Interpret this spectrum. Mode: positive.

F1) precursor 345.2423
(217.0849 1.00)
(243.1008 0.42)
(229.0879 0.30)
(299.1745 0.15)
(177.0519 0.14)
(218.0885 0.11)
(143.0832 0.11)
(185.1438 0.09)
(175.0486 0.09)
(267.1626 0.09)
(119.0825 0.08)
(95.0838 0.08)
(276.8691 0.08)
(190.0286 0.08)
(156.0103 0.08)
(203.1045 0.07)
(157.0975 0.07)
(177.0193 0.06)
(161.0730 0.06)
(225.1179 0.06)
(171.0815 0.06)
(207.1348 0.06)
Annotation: The ion is C22H33O3+. Some main peaks are unassigned, so the spectrum may be mixed. Eluted at 273 s.

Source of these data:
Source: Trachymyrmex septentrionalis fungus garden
Instrument: maXis
Preparation in this study: Fungus gardens extracted with dichloromethane:methanol 2:1; UltiMate 3000 UPLC, Kinetex C18 1.7 um 50x2.1 mm column, maXis Q-TOF, ESI positive.
Latitude and longitude as deposited: 30.34 N, 84.25 W
Extract: dichloromethane-methanol 2:1
Method: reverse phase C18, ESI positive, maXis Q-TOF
Material: fungus garden
Dataset: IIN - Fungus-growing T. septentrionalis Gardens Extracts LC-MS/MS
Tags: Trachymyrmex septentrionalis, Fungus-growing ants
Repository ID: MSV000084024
